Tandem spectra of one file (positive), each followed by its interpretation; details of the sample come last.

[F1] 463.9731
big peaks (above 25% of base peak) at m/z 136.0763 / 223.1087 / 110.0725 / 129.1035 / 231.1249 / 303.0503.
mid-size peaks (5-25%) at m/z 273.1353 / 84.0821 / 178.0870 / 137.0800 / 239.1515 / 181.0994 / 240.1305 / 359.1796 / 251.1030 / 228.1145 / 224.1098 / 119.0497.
By mass alone: 129.1035 C6H13N2O+. Observed at 175 s.

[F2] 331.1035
big peaks (above 25% of base peak) at m/z 127.0402 [C6H7O3+].
mid-size peaks (5-25%) at m/z 169.0498 [C8H9O4+] / 149.0624 / 255.0657 / 237.0410 [C11H9O6+ loss of C3H10O3].
small peaks (below 5%) at m/z 128.0487 / 105.0325.
Ion formula probably C14H19O9+. Observed at 175 s.

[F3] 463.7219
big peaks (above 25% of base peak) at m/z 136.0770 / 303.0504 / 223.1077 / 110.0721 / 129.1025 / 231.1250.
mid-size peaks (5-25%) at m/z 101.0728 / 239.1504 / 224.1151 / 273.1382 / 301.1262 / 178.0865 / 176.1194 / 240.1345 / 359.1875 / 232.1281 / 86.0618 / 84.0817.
By mass alone: 136.0770 C8H10NO+, 84.0817 C5H10N+. Observed at 177 s.

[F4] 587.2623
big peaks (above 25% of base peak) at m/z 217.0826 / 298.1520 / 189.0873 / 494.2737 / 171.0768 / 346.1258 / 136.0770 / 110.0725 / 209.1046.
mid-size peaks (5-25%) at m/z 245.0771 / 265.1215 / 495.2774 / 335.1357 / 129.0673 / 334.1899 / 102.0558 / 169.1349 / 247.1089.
By mass alone: 171.0768 C7H11N2O3+, 169.1349 C9H17N2O+, 136.0770 C8H10NO+, 102.0558 C4H8NO2+. Observed at 190 s.

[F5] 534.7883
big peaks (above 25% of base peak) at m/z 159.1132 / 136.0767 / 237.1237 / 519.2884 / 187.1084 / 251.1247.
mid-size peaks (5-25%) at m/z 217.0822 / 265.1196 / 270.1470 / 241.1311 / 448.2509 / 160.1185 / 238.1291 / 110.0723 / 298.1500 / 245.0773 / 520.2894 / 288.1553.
By mass alone: 136.0767 C8H10NO+. Observed at 190 s.

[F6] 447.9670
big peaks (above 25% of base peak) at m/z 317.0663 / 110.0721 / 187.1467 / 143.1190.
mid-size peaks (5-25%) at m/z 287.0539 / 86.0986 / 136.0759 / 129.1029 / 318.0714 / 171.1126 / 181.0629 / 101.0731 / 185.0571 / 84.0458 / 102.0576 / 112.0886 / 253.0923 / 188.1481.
By mass alone: 143.1190 C7H15N2O+, 129.1029 C6H13N2O+. Observed at 194 s.

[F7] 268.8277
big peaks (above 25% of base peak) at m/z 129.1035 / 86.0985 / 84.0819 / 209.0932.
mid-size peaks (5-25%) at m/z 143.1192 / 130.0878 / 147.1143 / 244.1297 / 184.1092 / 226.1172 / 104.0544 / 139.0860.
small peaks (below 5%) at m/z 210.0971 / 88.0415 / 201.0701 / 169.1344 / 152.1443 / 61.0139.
Unknown. Observed at 199 s.

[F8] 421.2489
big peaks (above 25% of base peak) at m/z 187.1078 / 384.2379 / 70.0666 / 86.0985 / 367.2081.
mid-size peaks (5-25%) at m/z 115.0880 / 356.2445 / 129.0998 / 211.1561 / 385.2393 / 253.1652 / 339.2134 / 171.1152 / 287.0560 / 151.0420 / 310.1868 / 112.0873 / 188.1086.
Ion formula probably C26H33N2O3+. Observed at 201 s.

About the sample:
Source given for the study: food metagenome
Acquired on: maXis
Sample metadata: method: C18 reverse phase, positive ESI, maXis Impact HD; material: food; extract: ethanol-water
Data set: GFOP - Food - Plate1-26;28
MassIVE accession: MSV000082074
